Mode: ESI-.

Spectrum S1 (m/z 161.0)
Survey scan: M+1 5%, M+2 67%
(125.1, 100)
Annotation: The ion is C6H3Cl2O-. A better scan would help confirm this. It comes off at 33.8 min. CE 35.

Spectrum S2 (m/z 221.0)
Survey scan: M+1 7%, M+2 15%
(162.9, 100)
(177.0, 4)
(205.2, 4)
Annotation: Tentative composition C8H5Cl2O3-. The selected precursor is its M+2 isotope peak. It comes off at 33.8 min. CE 35.

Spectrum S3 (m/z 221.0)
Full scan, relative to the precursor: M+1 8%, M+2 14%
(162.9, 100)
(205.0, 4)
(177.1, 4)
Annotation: The ion is C8H5Cl2O3-. The selected precursor is its M+2 isotope peak. It comes off at 33.8 min. CE 35.

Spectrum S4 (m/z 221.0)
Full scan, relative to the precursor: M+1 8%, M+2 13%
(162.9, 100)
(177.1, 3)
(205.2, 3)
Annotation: The ion is C8H5Cl2O3-. The selected precursor is its M+2 isotope peak. It comes off at 33.8 min. CE 35.

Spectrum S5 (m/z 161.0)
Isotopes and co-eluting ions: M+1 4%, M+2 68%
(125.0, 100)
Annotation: Tentative composition C6H3Cl2O-. A better scan would help confirm this. It comes off at 33.8 min. CE 35.

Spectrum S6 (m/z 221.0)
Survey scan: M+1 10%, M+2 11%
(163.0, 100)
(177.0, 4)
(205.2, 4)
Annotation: Tentative composition C8H5Cl2O3-. The selected precursor is its M+2 isotope peak. It comes off at 33.9 min. CE 35.

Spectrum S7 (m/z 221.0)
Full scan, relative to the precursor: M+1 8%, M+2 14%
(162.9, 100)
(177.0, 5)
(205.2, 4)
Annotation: Tentative composition C8H5Cl2O3-. The selected precursor is its M+2 isotope peak. It comes off at 33.9 min. CE 35.

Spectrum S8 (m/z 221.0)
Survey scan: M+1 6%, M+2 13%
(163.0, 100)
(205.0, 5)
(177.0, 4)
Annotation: Tentative composition C8H5Cl2O3-. The selected precursor is its M+2 isotope peak. It comes off at 34.0 min. CE 35.

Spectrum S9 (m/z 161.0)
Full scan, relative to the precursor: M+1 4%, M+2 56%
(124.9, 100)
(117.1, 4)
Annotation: Tentative composition C6H3Cl2O-. A better scan would help confirm this. It comes off at 34.0 min. CE 35.

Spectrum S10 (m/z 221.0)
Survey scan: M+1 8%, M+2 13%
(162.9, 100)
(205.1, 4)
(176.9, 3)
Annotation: The ion is C8H5Cl2O3-. The selected precursor is its M+2 isotope peak. It comes off at 34.0 min. CE 35.

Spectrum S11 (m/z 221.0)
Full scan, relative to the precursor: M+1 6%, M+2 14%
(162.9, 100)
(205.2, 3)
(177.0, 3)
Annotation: Tentative composition C8H5Cl2O3-. The selected precursor is its M+2 isotope peak. It comes off at 34.0 min. CE 35.

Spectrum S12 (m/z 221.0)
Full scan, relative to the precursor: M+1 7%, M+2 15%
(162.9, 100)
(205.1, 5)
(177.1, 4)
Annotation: Tentatively 2,4-Dichlorophenoxyacetic acid, O=C(O)COc1ccc(Cl)cc1Cl or a related isomer (C8H6Cl2O3, [M-H]-). The selected precursor is its M+2 isotope peak. (p = 0.61). It comes off at 34.0 min. CE 35.

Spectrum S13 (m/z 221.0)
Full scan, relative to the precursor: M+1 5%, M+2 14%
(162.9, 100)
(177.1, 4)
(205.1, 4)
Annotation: Tentative composition C8H5Cl2O3-. The selected precursor is its M+2 isotope peak. It comes off at 34.1 min. CE 35.

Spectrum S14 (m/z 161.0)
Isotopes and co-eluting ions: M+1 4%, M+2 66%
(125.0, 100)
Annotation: Tentative composition C6H3Cl2O-. A better scan would help confirm this. It comes off at 34.1 min. CE 35.

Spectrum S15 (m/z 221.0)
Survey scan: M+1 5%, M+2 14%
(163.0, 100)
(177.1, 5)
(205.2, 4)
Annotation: Tentative composition C8H5Cl2O3-. The selected precursor is its M+2 isotope peak. It comes off at 34.1 min. CE 35.

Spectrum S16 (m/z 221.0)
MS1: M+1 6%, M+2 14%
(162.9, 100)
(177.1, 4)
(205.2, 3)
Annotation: The ion is C8H5Cl2O3-. The selected precursor is its M+2 isotope peak. It comes off at 34.1 min. CE 35.

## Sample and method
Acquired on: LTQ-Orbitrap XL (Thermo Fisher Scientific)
Sample: blank or medium control
Study: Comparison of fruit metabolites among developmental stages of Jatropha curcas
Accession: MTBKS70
